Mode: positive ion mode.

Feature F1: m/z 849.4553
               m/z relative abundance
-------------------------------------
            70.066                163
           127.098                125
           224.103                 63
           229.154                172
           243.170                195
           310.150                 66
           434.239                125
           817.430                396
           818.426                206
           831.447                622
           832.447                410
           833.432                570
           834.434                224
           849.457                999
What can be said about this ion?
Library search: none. Formula: undetermined. Precursor loses H2O to 831.447. Fragments with one fitting formula: 127.098 C5H11N4+, 70.066 C4H8N+. Possible markers: 70.066 (proline immonium). Observed at 9.9 min.

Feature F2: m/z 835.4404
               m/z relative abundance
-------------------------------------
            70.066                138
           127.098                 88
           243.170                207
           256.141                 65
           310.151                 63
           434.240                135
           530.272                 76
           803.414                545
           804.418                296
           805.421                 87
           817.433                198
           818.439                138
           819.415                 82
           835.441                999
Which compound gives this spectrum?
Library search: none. Formula: undetermined. Precursor loses H2O to 817.433. Fragments with one fitting formula: 127.098 C5H11N4+, 70.066 C4H8N+. Possible markers: 70.066 (proline immonium). Observed at 9.9 min.

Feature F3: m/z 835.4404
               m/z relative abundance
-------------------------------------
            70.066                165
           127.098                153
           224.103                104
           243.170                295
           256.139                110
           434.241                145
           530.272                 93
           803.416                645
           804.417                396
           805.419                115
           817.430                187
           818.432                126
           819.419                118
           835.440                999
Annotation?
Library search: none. Formula: undetermined. Precursor loses CH4O to 803.416. Fragments with one fitting formula: 127.098 C5H11N4+, 70.066 C4H8N+. Possible markers: 70.066 (proline immonium). Observed at 9.9 min.

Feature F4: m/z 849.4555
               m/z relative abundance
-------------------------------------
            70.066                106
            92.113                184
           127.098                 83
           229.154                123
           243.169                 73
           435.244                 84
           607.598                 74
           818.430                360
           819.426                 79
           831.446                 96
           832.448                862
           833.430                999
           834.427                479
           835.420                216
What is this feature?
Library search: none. Formula: undetermined. Fragments with one fitting formula: 127.098 C5H11N4+, 70.066 C4H8N+. Observed at 9.9 min.

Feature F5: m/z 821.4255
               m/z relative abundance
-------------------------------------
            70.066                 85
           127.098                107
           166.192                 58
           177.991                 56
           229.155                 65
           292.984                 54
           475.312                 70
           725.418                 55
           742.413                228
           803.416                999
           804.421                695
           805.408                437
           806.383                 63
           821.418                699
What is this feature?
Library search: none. Formula: undetermined. Precursor loses H2O to 803.416. Fragments with one fitting formula: 127.098 C5H11N4+, 70.066 C4H8N+. Observed at 9.9 min.

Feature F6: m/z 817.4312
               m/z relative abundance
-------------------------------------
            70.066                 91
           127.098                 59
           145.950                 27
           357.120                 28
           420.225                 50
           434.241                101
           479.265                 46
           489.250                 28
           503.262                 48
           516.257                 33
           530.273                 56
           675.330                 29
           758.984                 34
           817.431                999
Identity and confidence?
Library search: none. Formula: undetermined. Fragments with one fitting formula: 127.098 C5H11N4+, 70.066 C4H8N+. Possible markers: 70.066 (proline immonium). Observed at 10.0 min.

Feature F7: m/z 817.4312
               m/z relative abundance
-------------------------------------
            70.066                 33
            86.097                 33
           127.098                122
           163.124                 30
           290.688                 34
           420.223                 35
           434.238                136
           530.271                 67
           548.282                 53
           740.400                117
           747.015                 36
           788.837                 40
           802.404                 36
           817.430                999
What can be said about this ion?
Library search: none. Formula: undetermined. Fragments with one fitting formula: 163.124 C10H15N2+, 127.098 C5H11N4+, 86.097 C5H12N+, 70.066 C4H8N+. Possible markers: 86.097 (leucine or isoleucine immonium), 70.066 (proline immonium). Observed at 10.0 min.

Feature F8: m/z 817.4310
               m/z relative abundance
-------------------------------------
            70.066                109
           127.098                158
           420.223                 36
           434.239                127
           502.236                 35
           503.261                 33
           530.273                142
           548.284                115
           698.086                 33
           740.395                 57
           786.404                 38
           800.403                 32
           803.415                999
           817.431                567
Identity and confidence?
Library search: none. Formula: undetermined. Fragments with one fitting formula: 127.098 C5H11N4+, 70.066 C4H8N+. Observed at 10.0 min.

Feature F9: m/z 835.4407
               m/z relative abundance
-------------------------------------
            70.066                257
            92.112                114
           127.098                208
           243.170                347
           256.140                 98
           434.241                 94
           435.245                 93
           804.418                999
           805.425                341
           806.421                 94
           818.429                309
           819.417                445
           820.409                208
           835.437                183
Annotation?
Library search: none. Formula: undetermined. Fragments with one fitting formula: 127.098 C5H11N4+, 70.066 C4H8N+. Possible markers: 70.066 (proline immonium). Observed at 10.0 min.

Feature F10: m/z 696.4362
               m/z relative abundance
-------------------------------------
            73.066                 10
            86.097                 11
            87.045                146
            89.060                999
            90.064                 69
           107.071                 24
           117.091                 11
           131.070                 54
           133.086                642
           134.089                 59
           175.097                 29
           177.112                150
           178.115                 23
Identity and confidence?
[M+NH4]+ of C30H62O16, probably HO-PEG15-OH, OCCOCCOCCOCCOCCOCCOCCOCCOCCOCCOCCOCCOCCOCCOCCO. Likely class: Organooxygen compounds. Observed at 10.0 min.
Candidates for C30H62O16 [M+NH4]+, with the chance of each: HO-PEG15-OH, OCCOCCOCCOCCOCCOCCOCCOCCOCCOCCOCCOCCOCCOCCOCCO, p=0.89; not listed, p=0.11
Assigned peaks: 177.112: C8H17O4+; 133.086: C6H13O3+; 131.070: C6H11O3+; 89.060: C4H9O2+; 87.045: C4H7O2+

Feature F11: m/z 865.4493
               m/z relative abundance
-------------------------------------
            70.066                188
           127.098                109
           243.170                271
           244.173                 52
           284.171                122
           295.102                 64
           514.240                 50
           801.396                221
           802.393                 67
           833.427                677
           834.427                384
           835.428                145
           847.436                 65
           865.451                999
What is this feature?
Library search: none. Formula: undetermined. Precursor loses CH4O to 833.427. Fragments with one fitting formula: 127.098 C5H11N4+, 70.066 C4H8N+. Possible markers: 70.066 (proline immonium). Observed at 10.0 min.

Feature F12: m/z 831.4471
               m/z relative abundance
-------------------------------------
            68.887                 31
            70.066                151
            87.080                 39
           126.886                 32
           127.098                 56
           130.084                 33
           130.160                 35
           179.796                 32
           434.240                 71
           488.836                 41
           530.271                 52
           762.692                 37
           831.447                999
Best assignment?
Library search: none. Formula: undetermined. Fragments with one fitting formula: 130.160 C8H20N+, 127.098 C5H11N4+, 70.066 C4H8N+. Possible markers: 70.066 (proline immonium). Observed at 10.0 min.

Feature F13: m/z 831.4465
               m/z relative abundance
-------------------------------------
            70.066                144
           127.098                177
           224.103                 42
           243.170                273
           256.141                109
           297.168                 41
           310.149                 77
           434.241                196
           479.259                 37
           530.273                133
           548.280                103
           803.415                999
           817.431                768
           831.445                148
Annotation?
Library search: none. Formula: undetermined. Fragments with one fitting formula: 127.098 C5H11N4+, 70.066 C4H8N+. Observed at 10.0 min.

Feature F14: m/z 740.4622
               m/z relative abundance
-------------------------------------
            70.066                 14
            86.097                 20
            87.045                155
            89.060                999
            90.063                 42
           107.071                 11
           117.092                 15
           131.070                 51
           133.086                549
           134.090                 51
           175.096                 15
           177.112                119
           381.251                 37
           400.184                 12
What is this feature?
[M+NH4]+ of C32H66O17, probably HO-PEG16-OH, OCCOCCOCCOCCOCCOCCOCCOCCOCCOCCOCCOCCOCCOCCOCCOCCO. Likely class: Organooxygen compounds. Observed at 10.0 min.
Candidates for C32H66O17 [M+NH4]+, with the chance of each: HO-PEG16-OH, OCCOCCOCCOCCOCCOCCOCCOCCOCCOCCOCCOCCOCCOCCOCCOCCO, p=0.84; not listed, p=0.16
Assigned peaks: 177.112: C8H17O4+; 133.086: C6H13O3+; 131.070: C6H11O3+; 89.060: C4H9O2+; 87.045: C4H7O2+

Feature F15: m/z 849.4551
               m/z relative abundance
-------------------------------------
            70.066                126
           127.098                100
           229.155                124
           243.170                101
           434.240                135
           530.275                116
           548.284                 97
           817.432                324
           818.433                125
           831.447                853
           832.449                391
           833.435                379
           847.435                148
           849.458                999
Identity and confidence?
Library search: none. Formula: undetermined. Precursor loses H2O to 831.447, CH4O to 817.432. Fragments with one fitting formula: 127.098 C5H11N4+, 70.066 C4H8N+. Observed at 10.0 min.

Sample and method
Sample origin: Theonella swinhoei
Instrument: Q Exactive
Preparation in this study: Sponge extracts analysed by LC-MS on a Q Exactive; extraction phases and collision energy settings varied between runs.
Material: sponge tissue
Data set: Theonella swinhoei (white chemotype)
